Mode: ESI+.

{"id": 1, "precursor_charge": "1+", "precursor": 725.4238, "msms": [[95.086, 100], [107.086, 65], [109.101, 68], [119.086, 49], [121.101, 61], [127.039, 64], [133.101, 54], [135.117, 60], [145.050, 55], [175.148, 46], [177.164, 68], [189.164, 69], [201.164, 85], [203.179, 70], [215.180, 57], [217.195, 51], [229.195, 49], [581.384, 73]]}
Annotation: Fragments with one fitting formula: 135.117 C10H15+, 133.101 C10H13+, 121.101 C9H13+, 119.086 C9H11+, 109.101 C8H13+, 107.086 C8H11+, 95.086 C7H11+. Ranked ion formulas (unconfirmed): C42H61O10+ (score 0.43, explains 100%). Observed at 4.7 min.

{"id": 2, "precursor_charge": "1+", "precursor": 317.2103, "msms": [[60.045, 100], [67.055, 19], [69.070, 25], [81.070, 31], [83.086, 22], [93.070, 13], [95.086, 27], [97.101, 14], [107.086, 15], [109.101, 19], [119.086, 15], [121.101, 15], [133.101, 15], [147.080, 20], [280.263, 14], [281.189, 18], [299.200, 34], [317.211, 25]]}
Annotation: Losses from the precursor: H2O to 299.200, 2 H2O to 281.189. The ion is C20H29O3+. This scan alone may not settle the call. Observed at 4.7 min.
Ranked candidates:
PGI2, CCCCCC(O)C=CC1C(O)CC2OC(=CCCCC(=O)O)CC21 as [M+H-2H2O]+, p=0.16
hydroxyretinoate, CC(C=CC1=C(C)C(O)CCC1(C)C)=CC=CC(C)=CC(=O)O as [M+H]+, p=0.03
not listed, p=0.81

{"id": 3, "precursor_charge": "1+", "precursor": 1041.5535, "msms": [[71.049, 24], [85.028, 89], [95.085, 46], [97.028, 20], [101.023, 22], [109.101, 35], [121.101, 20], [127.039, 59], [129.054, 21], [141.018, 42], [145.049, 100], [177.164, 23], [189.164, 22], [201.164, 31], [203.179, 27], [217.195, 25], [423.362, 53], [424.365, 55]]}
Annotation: Fragments with one fitting formula: 121.101 C9H13+, 109.101 C8H13+, 101.023 C4H5O3+, 95.085 C7H11+, 85.028 C4H5O2+, 71.049 C4H7O+. Observed at 4.7 min.

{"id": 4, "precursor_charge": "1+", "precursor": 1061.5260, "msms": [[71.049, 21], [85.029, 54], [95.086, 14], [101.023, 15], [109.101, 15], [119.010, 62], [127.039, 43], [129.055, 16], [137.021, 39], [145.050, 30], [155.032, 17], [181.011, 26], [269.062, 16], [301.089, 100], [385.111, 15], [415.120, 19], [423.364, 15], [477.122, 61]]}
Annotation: [M+Na]+ of C53H82O20; a weak lead is 3-Rha(1-2)Ara(1-2)GluA-22-DDMP Soyasaponenol B (NMR), CC1=C(O)C(=O)CC(OC2CC(C)(C)CC3C4=CCC5C6(C)CCC(OC7OC(C(=O)O)C(O)C(O)C7OC7OCC(O)C(O)C7OC7OC(C)C(O)C(O)C7O)C(C)(CO)C6CCC5(C)C4(C)CCC23C)O1 or something close to it. Class: Organooxygen compounds. Observed at 4.7 min.
Ranked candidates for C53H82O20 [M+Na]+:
3-Rha(1-2)Ara(1-2)GluA-22-DDMP Soyasaponenol B (NMR), CC1=C(O)C(=O)CC(OC2CC(C)(C)CC3C4=CCC5C6(C)CCC(OC7OC(C(=O)O)C(O)C(O)C7OC7OCC(O)C(O)C7OC7OC(C)C(O)C(O)C7O)C(C)(CO)C6CCC5(C)C4(C)CCC23C)O1, p=0.53
not listed, p=0.47

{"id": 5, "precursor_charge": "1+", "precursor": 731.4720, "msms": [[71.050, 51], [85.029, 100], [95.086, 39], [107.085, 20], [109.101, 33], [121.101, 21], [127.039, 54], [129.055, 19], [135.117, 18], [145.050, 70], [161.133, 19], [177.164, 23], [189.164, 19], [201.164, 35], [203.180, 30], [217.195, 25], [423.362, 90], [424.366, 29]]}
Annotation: Best ion formula, uncertain: C42H67O10+. Observed at 4.7 min.

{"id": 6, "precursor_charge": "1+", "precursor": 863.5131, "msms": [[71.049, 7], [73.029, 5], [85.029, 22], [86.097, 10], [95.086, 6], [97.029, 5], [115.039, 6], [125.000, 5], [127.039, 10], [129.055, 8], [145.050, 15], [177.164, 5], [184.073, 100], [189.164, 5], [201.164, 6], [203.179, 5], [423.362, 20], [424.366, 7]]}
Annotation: Fragments with one fitting formula: 115.039 C5H7O3+, 97.029 C5H5O2+, 95.086 C7H11+, 86.097 C5H12N+, 85.029 C4H5O2+, 71.049 C4H7O+. Observed at 4.7 min.

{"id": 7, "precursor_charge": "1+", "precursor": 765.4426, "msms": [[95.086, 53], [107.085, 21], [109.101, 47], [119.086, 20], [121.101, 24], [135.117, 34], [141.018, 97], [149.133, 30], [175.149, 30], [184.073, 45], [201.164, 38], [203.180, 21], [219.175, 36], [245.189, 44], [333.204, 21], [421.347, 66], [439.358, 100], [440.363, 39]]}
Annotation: Fragments with one fitting formula: 149.133 C11H17+, 135.117 C10H15+, 121.101 C9H13+, 119.086 C9H11+, 109.101 C8H13+, 107.085 C8H11+, 95.086 C7H11+. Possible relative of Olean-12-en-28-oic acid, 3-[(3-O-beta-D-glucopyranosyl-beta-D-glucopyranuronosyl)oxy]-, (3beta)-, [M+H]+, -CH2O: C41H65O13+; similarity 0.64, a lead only. Observed at 4.7 min.

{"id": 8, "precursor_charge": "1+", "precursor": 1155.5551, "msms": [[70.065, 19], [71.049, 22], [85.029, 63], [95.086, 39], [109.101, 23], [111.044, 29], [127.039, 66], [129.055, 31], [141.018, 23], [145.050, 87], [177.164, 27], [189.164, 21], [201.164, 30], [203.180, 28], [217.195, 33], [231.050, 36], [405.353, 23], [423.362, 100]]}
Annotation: Fragments with one fitting formula: 129.055 C6H9O3+, 109.101 C8H13+, 95.086 C7H11+, 85.029 C4H5O2+, 71.049 C4H7O+, 70.065 C4H8N+. Commonly read as 70.065 (proline immonium), though other structures fit. Observed at 4.7 min.

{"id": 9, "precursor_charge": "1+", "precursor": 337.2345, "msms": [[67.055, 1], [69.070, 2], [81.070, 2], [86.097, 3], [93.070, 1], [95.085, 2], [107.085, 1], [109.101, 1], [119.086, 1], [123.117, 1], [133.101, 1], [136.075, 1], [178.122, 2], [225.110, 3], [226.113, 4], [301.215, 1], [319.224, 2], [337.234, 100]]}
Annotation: Losses from the precursor: H2O to 319.224. Fragments with one fitting formula: 119.086 C9H11+, 107.085 C8H11+, 95.085 C7H11+, 93.070 C7H9+, 86.097 C5H12N+, 81.070 C6H9+, 69.070 C5H9+, 67.055 C5H7+. Commonly read as 86.097 (leucine or isoleucine immonium), though other structures fit. Observed at 4.8 min.

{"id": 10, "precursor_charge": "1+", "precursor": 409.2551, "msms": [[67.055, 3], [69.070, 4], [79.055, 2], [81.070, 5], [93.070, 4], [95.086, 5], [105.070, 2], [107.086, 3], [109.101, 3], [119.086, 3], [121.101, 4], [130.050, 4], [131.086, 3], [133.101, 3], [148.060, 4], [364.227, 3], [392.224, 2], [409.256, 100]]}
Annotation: Fragments with one fitting formula: 130.050 C5H8NO3+, 121.101 C9H13+, 119.086 C9H11+, 109.101 C8H13+, 95.086 C7H11+, 93.070 C7H9+, 81.070 C6H9+, 69.070 C5H9+. Observed at 4.8 min.

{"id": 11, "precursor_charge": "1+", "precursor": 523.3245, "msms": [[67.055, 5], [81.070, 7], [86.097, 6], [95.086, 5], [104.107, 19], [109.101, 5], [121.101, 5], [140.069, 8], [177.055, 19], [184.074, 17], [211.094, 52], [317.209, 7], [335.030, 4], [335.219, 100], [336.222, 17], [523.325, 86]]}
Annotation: Best ion formula, uncertain: C27H48NaO8+. This scan alone may not settle the call. Observed at 4.8 min.

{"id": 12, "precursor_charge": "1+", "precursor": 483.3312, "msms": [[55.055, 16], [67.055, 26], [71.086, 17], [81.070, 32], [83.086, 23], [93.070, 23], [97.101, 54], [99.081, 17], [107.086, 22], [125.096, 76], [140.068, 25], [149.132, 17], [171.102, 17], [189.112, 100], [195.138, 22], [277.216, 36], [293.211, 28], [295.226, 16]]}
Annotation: Best ion formula, uncertain: C27H47O7+. The call may need more than this one scan. Observed at 4.8 min.

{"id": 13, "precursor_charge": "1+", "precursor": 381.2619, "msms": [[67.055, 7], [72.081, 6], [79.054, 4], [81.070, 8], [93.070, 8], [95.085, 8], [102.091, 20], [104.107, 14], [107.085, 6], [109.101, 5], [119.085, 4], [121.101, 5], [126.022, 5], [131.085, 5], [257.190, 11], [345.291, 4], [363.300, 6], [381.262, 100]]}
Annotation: Fragments with one fitting formula: 121.101 C9H13+, 107.085 C8H11+, 104.107 C5H14NO+, 95.085 C7H11+, 93.070 C7H9+, 81.070 C6H9+, 72.081 C4H10N+, 67.055 C5H7+. Commonly read as 104.107 (choline), though other structures fit. Observed at 4.8 min.

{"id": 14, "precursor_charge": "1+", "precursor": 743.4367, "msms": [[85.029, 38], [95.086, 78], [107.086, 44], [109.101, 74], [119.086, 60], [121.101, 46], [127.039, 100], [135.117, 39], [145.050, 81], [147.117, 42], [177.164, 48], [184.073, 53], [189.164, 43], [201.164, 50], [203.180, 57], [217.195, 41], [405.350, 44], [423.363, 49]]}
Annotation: Fragments with one fitting formula: 147.117 C11H15+, 135.117 C10H15+, 121.101 C9H13+, 119.086 C9H11+, 109.101 C8H13+, 107.086 C8H11+, 95.086 C7H11+, 85.029 C4H5O2+. Observed at 4.8 min.

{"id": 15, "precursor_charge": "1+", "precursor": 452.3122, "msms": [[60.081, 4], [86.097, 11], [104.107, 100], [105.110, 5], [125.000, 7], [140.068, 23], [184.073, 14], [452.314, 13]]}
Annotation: C22H47NO6P+; most likely C22H46NO6P as [M+H]+. No structure assigned. Class: Glycerophospholipids. Observed at 4.8 min.

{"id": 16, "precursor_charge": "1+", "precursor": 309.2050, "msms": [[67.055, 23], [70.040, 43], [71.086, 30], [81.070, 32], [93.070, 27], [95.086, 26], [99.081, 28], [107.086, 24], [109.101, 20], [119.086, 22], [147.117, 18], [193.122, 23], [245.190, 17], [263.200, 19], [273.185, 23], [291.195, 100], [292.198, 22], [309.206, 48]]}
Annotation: Losses from the precursor: H2O to 291.195, 2 H2O to 273.185, CH2O2 to 263.200, CH2O2 + H2O to 245.190. Tentatively the lipid FA 18:4;O2 (C18H28O4, [M+H]+). Observed at 4.8 min.

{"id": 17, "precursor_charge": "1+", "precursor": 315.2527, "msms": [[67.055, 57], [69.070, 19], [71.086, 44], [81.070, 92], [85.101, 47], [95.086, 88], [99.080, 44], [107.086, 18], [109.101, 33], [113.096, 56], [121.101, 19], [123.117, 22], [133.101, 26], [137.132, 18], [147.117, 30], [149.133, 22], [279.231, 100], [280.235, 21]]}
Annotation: Losses from the precursor: 2 H2O to 279.231. C18H35O4+; most likely C18H34O4 as [M+H]+. No structure assigned. Class: Fatty Acyls. Observed at 4.8 min.

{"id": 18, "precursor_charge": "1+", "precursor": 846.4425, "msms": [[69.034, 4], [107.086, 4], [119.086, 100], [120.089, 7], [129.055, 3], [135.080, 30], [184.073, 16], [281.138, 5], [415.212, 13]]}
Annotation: Best ion formula, uncertain: C48H64NO12+. This ion alone may not settle the call. Observed at 4.9 min.

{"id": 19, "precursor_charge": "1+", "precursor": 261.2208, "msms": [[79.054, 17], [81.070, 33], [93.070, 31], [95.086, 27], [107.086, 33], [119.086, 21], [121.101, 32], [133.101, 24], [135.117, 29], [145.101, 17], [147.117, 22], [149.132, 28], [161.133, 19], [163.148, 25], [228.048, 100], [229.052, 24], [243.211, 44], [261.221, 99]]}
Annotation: Losses from the precursor: H2O to 243.211. The ion is C18H29O+. Class: Fatty Acyls. Observed at 4.9 min.

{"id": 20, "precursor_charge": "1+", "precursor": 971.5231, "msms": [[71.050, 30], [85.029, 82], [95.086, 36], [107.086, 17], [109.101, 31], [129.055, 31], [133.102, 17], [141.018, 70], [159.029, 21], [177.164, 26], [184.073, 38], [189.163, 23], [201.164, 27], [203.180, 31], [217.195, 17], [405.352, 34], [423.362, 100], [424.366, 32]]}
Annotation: Fragments with one fitting formula: 133.102 C10H13+, 129.055 C6H9O3+, 109.101 C8H13+, 107.086 C8H11+, 95.086 C7H11+, 85.029 C4H5O2+, 71.050 C4H7O+. Observed at 4.9 min.

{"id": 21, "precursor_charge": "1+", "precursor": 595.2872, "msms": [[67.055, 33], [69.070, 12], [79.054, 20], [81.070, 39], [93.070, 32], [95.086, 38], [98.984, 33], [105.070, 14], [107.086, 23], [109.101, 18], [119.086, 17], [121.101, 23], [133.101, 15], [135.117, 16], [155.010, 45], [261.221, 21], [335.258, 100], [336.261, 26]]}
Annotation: Tentatively the lipid LPI 18:3 (C27H47O12P, [M+H]+). Observed at 4.9 min.

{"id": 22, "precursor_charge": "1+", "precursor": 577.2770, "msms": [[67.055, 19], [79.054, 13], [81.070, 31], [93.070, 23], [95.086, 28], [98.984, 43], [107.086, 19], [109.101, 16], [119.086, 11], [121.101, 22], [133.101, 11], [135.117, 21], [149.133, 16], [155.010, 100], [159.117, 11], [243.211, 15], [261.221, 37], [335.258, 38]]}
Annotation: Best ion formula, uncertain: C27H46O11P+. Observed at 4.9 min.

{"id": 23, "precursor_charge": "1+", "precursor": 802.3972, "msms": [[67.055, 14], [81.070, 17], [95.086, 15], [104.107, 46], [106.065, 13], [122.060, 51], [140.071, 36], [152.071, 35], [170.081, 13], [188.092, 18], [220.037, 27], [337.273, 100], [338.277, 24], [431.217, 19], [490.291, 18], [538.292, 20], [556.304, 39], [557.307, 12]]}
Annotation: Fragments with one fitting formula: 152.071 C8H10NO2+, 106.065 C7H8N+, 104.107 C5H14NO+, 95.086 C7H11+, 81.070 C6H9+, 67.055 C5H7+. Commonly read as 104.107 (choline), though other structures fit. Observed at 4.9 min.

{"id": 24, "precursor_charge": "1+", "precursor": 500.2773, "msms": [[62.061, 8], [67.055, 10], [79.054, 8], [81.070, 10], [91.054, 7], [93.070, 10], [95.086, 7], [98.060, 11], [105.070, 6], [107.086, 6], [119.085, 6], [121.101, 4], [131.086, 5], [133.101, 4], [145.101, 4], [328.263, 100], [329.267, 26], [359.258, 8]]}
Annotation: [M+H]+ of C25H42NO7P; a weak lead is CCC=CCC=CCC=CCC=CCC=CCCCC(=O)NCCOP(=O)(O)OCC(O)CO or something close to it. Class: Glycerophospholipids. Observed at 4.9 min.
Ranked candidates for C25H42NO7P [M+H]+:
CCC=CCC=CCC=CCC=CCC=CCCCC(=O)NCCOP(=O)(O)OCC(O)CO, p=0.66
not listed, p=0.34

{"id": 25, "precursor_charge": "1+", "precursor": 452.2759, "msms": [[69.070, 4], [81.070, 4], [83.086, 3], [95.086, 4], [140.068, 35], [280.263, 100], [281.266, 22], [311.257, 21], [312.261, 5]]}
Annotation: Losses from the precursor: C2H8NO4P to 311.257. C21H43NO7P+; most likely C21H42NO7P as [M+H]+. No structure assigned. Class: Glycerophospholipids. Observed at 4.9 min.

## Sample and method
Sample origin: Mus musculus
Acquired on: Q Exactive
Study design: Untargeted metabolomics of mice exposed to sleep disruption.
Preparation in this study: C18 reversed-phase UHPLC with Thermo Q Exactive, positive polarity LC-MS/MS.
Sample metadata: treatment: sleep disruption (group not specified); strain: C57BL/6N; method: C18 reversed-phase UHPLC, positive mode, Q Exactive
Dataset: ONR MouseStudy
Repository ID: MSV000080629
